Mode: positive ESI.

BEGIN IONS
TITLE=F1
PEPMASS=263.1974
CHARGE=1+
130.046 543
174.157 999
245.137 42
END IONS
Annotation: Composition C12H27N2O4+; not identified further. This scan alone may not settle the call. tR 3.0 min.

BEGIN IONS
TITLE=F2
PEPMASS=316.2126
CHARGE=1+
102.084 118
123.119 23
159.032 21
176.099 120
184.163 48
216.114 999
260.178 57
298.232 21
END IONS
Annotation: Composition C16H30NO5+; not identified further. This scan alone may not settle the call. tR 3.1 min.

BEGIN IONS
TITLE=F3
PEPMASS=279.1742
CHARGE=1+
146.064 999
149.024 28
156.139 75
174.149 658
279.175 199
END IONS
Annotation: Ranked ion formulas (unconfirmed): C12H27N2O3S+ 0.84. Top candidate: [M+H]+ of C12H26N2O3S. If C12H27N2O3S+: assigned ions: 174.149 C9H20NO2+, 156.139 C9H18NO+, 146.064 C6H12NOS+. tR 3.1 min.

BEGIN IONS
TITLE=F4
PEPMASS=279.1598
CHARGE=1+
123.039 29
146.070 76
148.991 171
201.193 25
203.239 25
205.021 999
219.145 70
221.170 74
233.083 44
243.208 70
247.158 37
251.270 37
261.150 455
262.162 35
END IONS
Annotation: Tentative composition C16H23O4+. Some main peaks are unassigned, so the spectrum may be mixed. tR 3.4 min.

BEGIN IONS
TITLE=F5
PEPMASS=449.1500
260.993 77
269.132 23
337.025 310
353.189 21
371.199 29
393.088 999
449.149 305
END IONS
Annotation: Ranked ion formulas (unconfirmed): C19H31O8P2+ 0.29; C24H27NaO5P+ 0.09. Losses from the precursor: C4H8 to 393.088. tR 3.4 min.

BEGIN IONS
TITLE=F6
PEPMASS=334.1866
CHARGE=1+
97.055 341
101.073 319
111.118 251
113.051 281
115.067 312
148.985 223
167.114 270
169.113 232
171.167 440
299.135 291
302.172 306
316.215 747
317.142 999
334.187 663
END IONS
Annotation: Composition C15H28NO7+; not identified further. This scan alone may not settle the call. Some main peaks are unassigned, so the spectrum may be mixed. tR 3.4 min.

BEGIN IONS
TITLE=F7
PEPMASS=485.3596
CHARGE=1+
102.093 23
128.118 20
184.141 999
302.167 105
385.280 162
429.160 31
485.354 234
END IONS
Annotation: Tentative composition C26H49N2O6+. This scan alone may not settle the call. Some main peaks are unassigned, so the spectrum may be mixed. tR 3.5 min.

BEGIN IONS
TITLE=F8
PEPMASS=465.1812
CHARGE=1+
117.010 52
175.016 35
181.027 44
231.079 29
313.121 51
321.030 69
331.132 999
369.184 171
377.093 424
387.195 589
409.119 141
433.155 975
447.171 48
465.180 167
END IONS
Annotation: Ranked ion formulas (unconfirmed): C20H35O8P2+ 0.60. Top candidate: [M+H]+ of C20H34O8P2. If C20H35O8P2+: assigned ions: 447.171 C20H33O7P2+, 433.155 C19H31O7P2+, 409.119 C16H27O8P2+, 377.093 C15H23O7P2+, 369.184 C19H30O5P+, 321.030 C11H15O7P2+, 313.121 C15H22O5P+, 181.027 C5H10O5P+. Losses from the precursor: CH4O to 433.155, C4H8 to 409.119. tR 3.5 min.

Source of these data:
Source: Homo sapiens
Mass spectrometer: LTQ Velos ETD
Study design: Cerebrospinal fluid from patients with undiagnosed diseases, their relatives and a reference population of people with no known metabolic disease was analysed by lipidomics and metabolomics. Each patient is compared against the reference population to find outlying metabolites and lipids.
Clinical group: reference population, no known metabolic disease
Method: LC-MS/MS lipidomics, positive mode
Material: cerebrospinal fluid
Study: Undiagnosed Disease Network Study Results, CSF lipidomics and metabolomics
